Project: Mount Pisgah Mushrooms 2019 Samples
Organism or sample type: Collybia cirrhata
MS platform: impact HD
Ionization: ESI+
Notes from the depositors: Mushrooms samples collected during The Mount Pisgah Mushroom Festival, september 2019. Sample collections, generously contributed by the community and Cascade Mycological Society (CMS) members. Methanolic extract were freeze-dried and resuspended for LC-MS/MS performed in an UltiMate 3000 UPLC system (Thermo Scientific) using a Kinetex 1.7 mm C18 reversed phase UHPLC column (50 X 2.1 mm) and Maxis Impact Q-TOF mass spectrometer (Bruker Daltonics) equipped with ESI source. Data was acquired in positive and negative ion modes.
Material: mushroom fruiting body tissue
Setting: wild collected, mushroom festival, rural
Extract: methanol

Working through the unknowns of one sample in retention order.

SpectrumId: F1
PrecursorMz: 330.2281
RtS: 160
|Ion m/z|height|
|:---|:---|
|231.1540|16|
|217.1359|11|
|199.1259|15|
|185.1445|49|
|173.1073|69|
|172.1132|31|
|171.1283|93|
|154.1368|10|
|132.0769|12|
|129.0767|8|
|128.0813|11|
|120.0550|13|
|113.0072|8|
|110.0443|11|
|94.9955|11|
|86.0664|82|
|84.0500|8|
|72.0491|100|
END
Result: Tentative composition C17H32NO5+. A better scan would help confirm this. Some main peaks are unassigned, so the spectrum may be mixed.

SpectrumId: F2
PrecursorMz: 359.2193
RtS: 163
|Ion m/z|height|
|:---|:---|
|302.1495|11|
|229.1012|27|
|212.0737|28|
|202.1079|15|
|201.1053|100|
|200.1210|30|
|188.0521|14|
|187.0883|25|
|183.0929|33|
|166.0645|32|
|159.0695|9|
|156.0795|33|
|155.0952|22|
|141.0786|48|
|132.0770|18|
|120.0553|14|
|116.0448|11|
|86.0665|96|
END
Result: Small ions: 120.0553 C6H6N3+.

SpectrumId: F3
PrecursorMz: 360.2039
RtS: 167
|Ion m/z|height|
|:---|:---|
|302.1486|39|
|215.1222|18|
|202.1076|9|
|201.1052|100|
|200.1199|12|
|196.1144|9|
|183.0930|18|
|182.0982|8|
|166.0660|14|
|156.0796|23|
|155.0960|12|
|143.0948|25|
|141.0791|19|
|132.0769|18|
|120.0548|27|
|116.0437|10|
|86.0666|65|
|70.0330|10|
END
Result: Small ions: 166.0660 C12H8N+, 120.0548 C6H6N3+.

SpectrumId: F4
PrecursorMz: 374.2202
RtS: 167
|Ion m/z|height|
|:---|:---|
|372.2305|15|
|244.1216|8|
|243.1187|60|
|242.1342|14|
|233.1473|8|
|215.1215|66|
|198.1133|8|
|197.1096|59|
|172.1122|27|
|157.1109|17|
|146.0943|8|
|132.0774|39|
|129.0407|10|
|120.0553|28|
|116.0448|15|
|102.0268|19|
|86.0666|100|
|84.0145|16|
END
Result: Small ions: 172.1122 C12H14N+, 120.0553 C6H6N3+.

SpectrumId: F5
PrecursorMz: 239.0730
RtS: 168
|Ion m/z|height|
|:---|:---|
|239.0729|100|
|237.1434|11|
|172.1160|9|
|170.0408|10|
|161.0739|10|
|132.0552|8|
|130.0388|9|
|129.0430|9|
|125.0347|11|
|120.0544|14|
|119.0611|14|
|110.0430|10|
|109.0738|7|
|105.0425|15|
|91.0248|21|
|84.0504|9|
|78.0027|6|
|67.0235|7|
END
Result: Not annotated.

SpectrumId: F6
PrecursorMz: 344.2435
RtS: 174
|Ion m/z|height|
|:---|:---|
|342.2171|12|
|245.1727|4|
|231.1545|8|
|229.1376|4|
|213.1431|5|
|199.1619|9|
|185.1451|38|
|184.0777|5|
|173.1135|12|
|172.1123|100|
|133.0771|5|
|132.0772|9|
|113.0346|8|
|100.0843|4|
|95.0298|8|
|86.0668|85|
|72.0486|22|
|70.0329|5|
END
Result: Small ions: 113.0346 C4H5N2O2+.

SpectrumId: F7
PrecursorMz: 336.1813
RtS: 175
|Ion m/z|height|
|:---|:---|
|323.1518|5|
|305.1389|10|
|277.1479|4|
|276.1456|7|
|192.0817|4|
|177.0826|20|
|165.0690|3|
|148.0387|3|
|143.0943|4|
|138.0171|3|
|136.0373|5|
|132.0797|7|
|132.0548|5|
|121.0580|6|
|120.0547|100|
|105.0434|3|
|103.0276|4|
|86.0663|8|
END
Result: Tentative composition C18H26NO5+. This ion alone may not settle the call. Some main peaks are unassigned, so the spectrum may be mixed.

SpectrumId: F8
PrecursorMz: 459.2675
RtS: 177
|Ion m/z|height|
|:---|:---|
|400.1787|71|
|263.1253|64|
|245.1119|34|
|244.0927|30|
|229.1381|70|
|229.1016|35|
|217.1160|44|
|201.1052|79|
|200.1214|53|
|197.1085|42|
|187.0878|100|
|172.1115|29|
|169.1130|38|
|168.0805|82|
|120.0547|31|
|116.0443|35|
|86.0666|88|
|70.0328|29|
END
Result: Small ions: 172.1115 C12H14N+.

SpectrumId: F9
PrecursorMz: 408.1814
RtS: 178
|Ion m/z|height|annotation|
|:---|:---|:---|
|392.1557|17||
|391.1534|69|C16H27N2O7S+|
|374.1452|22||
|373.1425|100|C16H25N2O6S+|
|347.1622|19|C15H27N2O5S+|
|329.1516|9|C15H25N2O4S+|
|291.1331|30|C15H19N2O4+|
|274.1065|24||
|273.1209|46|C12H19NO6+•|
|249.1440|11|C10H21N2O5+|
|249.1082|10|C9H17N2O6+|
|245.1244|11|C15H19NS+•|
|235.0302|12||
|209.0490|14||
|136.0519|40|C8H8O2+•|
|125.0203|14||
|120.0552|58|C6H6N3+|
|86.0667|13||
END
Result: Tentative composition C16H30N3O7S+. Estimated probability 0.56.

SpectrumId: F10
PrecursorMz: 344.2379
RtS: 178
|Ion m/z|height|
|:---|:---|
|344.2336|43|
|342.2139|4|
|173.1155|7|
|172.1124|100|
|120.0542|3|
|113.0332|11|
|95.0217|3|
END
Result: Candidate ion formulas, none certain: C17H34N3O2S+ 0.09. Small ions: 172.1124 C12H14N+.

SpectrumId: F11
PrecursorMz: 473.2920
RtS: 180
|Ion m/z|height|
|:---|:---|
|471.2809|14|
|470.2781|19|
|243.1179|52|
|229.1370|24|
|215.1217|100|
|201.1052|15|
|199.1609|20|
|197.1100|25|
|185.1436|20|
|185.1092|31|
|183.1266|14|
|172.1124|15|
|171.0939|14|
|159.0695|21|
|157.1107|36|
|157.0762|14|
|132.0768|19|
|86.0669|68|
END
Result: Small ions: 172.1124 C12H14N+, 157.0762 C10H9N2+.

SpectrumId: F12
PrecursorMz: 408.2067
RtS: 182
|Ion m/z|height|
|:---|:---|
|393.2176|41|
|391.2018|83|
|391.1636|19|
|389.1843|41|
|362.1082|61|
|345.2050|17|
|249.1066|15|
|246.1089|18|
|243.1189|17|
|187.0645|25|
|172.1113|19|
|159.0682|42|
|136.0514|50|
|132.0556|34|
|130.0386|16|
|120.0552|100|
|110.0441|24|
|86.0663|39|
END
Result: Small ions: 172.1113 C12H14N+, 132.0556 C7H6N3+, 120.0552 C6H6N3+.

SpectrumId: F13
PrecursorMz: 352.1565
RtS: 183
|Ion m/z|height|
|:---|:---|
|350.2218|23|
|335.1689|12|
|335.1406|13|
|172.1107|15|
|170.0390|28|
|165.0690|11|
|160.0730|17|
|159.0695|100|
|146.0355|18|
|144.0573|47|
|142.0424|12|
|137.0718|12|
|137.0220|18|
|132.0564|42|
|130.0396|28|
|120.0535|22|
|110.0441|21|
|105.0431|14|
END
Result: Small ions: 130.0396 C7H4N3+.

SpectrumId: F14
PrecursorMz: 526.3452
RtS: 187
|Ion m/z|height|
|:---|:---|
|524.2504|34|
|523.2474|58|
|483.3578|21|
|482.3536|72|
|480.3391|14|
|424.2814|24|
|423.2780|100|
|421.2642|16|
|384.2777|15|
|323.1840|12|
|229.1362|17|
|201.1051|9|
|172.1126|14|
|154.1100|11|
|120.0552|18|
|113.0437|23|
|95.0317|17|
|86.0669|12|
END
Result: Losses from the precursor: CO2 to 482.3536, CH2O2 to 480.3391. Small ions: 172.1126 C12H14N+, 120.0552 C6H6N3+.

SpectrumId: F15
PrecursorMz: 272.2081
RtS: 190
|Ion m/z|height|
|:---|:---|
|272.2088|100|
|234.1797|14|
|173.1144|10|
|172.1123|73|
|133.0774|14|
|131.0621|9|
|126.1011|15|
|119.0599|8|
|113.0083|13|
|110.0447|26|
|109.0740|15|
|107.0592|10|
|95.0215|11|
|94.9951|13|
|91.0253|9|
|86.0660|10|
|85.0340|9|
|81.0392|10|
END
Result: Not annotated.

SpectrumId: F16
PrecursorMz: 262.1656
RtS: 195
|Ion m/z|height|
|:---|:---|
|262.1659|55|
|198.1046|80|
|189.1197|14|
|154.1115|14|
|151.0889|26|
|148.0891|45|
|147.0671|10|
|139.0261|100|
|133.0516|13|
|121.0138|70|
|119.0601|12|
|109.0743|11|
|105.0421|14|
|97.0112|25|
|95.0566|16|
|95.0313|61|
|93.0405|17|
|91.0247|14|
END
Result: Small ions: 119.0601 C7H7N2+.

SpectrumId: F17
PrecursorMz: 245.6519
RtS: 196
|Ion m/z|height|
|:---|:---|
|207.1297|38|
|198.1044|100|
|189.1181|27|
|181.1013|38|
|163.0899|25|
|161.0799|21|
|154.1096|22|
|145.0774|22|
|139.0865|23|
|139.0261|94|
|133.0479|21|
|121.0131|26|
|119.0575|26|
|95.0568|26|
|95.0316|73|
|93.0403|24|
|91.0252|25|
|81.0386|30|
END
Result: Unknown.

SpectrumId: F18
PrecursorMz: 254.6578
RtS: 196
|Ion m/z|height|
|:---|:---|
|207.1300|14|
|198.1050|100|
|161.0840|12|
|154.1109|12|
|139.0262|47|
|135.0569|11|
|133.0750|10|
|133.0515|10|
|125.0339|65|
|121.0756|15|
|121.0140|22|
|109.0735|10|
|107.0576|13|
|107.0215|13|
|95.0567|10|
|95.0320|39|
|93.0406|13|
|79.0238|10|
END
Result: No confident match or formula.

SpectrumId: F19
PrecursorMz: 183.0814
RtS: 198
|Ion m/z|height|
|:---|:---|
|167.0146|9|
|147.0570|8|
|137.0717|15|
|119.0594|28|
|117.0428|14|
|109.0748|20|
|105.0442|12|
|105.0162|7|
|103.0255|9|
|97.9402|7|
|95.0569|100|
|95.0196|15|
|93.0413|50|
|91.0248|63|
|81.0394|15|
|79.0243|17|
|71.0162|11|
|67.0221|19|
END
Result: Not annotated.

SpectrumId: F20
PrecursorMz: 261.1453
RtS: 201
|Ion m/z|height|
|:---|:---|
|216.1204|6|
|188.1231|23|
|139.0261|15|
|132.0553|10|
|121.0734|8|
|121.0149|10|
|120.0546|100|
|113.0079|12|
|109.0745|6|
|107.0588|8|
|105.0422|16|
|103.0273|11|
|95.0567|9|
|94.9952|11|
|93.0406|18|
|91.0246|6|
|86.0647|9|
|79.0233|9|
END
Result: Small ions: 132.0553 C7H6N3+.

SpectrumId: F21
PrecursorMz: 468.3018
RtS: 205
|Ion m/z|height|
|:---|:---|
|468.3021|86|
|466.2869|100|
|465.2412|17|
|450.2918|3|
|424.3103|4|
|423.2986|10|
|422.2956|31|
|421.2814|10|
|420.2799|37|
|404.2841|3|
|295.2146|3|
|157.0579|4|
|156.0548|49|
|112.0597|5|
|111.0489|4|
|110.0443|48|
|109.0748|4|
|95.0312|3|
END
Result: Candidate ion formulas, none certain: C22H48NO5P2+ 0.21. Losses from the precursor: CH2O2 to 422.2956. Small ions: 156.0548 C9H6N3+.

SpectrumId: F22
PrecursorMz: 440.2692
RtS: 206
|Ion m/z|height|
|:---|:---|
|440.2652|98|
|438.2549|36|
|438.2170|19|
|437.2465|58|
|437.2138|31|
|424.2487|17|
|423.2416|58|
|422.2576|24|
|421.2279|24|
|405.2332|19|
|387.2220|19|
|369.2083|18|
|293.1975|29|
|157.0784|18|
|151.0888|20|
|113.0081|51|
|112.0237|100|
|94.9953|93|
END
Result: Candidate ion formulas, none certain: C20H42NO7S+ 0.39. Losses from the precursor: NH3 to 423.2416, H2O to 422.2576.

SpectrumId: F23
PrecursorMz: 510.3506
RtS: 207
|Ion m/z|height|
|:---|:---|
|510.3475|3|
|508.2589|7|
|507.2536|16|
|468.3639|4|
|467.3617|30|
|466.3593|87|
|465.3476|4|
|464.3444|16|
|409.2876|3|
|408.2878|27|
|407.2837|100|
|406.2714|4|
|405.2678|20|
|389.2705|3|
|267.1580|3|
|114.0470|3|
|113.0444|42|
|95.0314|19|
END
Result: Losses from the precursor: CO2 to 466.3593, CH2O2 to 464.3444.

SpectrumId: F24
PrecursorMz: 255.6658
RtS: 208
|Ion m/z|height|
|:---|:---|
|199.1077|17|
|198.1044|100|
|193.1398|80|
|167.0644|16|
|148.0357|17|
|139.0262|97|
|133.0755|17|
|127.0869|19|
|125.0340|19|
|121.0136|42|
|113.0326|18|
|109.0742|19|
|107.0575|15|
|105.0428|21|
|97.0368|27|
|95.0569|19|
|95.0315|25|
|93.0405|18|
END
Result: No annotation.

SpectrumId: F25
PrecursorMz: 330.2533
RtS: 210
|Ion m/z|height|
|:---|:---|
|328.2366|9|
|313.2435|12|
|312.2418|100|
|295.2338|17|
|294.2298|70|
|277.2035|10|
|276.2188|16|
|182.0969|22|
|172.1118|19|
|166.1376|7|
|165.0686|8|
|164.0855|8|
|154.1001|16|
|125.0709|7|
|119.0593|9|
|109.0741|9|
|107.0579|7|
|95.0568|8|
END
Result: Losses from the precursor: H2O to 312.2418. Small ions: 172.1118 C12H14N+.
